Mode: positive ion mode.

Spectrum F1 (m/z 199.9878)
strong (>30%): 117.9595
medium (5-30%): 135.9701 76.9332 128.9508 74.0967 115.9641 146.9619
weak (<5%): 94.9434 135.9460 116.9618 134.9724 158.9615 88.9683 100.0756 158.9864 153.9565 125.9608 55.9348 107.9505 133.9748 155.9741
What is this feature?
Reads as inorganic or metal-containing ion. Confidence 0.80. Elutes at 373 s.

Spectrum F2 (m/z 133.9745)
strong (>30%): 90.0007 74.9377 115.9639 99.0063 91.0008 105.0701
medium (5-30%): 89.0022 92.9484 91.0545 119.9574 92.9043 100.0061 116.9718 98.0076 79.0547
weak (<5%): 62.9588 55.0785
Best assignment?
Reads as inorganic or metal-containing ion. A better scan would help confirm this. Confidence 0.78. Elutes at 377 s.

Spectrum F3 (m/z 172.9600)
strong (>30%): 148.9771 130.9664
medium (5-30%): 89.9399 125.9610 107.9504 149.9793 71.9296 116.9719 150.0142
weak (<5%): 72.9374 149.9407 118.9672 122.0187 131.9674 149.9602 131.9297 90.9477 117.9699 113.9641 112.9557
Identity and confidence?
Reads as inorganic or metal-containing ion. Confidence 0.80. Elutes at 366 s.

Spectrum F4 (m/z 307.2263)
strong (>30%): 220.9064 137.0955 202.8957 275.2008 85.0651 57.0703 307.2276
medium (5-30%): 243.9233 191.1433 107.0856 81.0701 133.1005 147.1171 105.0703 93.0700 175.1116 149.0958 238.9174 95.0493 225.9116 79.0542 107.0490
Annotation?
Ion formula probably C19H31O3+. Confidence 0.78. Elutes at 377 s.
Peak formulas, by exact mass: m/z 57.0703 C4H9+ | m/z 79.0542 C6H7+ | m/z 81.0701 C6H9+ | m/z 85.0651 C5H9O+ | m/z 93.0700 C7H9+ | m/z 95.0493 C6H7O+ | m/z 105.0703 C8H9+ | m/z 107.0490 C7H7O+ | m/z 107.0856 C8H11+ | m/z 133.1005 C10H13+ | m/z 137.0955 C9H13O+ | m/z 147.1171 C11H15+ | m/z 149.0958 C10H13O+ | m/z 175.1116 C12H15O+ | m/z 191.1433 C13H19O+ | m/z 275.2008 C18H27O2+ (loss of CH4O) | m/z 307.2276 C19H31O3+ precursor

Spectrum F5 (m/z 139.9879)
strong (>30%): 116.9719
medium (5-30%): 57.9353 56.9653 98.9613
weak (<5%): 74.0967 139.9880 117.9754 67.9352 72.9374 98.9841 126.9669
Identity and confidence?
Reads as inorganic or metal-containing ion. A better scan would help confirm this. Confidence 0.78. Elutes at 371 s.

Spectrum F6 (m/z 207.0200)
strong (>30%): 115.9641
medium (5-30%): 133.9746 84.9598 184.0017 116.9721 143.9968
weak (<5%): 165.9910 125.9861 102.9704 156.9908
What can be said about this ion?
Reads as inorganic or metal-containing ion. Confidence 0.80. Elutes at 376 s.

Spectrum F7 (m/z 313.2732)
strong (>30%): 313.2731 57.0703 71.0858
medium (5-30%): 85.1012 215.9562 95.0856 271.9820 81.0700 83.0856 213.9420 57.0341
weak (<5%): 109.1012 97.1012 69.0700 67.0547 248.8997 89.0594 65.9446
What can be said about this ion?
Likely the lipid MG 16:0 (C19H38O4, [M+H-H2O]+). Confidence 0.81. Elutes at 370 s.
Peak formulas, by exact mass: m/z 57.0341 C3H5O+ | m/z 57.0703 C4H9+ | m/z 67.0547 C5H7+ | m/z 69.0700 C5H9+ | m/z 71.0858 C5H11+ | m/z 81.0700 C6H9+ | m/z 83.0856 C6H11+ | m/z 85.1012 C6H13+ | m/z 95.0856 C7H11+ | m/z 97.1012 C7H13+ | m/z 109.1012 C8H13+ | m/z 313.2731 C19H37O3+ precursor

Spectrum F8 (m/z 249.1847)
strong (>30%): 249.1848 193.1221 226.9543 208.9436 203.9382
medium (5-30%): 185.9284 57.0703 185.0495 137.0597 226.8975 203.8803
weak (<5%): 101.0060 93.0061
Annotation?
Likely 3',5'-Bis(tert-butyl)-4'-hydroxyacetophenone, CC(=O)c1cc(C(C)(C)C)c(O)c(C(C)(C)C)c1 (C16H24O2, [M+H]+). Elutes at 379 s.

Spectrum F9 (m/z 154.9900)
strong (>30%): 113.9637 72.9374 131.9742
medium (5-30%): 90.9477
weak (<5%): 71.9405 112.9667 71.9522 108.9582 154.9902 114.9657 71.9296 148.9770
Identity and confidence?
Reads as inorganic or metal-containing ion. Confidence 0.80. Elutes at 382 s.

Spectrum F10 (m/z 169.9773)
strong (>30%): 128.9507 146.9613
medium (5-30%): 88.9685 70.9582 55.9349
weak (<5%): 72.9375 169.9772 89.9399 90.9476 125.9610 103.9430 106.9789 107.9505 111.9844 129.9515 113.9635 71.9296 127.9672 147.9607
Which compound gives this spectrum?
Reads as inorganic or metal-containing ion. Confidence 0.80. Elutes at 381 s.

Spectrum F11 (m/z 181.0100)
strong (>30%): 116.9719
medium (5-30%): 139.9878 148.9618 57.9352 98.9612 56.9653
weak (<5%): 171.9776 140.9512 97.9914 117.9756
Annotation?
Reads as inorganic or metal-containing ion. Confidence 0.80. Elutes at 371 s.

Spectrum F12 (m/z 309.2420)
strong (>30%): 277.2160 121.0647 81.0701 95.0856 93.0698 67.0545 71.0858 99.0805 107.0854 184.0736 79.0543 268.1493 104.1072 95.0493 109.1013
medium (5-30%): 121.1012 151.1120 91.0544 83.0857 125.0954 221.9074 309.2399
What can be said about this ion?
Losses from the precursor: CH4O to 277.2160. Formula: undetermined. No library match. Elutes at 376 s.

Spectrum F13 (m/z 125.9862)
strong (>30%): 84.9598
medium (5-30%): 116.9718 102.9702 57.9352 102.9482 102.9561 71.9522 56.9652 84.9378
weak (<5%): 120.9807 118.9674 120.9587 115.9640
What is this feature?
Reads as inorganic or metal-containing ion. Confidence 0.80. Elutes at 375 s.

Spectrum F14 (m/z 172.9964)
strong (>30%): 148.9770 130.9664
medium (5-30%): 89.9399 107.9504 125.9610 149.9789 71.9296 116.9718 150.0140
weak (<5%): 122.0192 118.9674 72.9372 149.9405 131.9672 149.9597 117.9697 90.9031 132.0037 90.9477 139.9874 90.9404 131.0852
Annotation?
Reads as inorganic or metal-containing ion. Confidence 0.80. Elutes at 367 s.

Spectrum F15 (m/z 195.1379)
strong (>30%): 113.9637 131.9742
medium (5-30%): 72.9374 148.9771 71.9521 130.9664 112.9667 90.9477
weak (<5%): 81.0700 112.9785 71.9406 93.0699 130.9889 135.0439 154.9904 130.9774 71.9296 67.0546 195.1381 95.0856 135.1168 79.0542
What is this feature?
C12H19O2+; most likely C12H18O2 as [M+H]+. No structure assigned. Much of the strong signal is not assigned to this ion. Elutes at 386 s.

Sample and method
Organism or sample type: Mus musculus
Instrument: Q Exactive
Extract: methanol-water (1:1)
Sex: female
Method: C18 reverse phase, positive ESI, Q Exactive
Project: ABX 3D Mouse Plates 17-21
Accession: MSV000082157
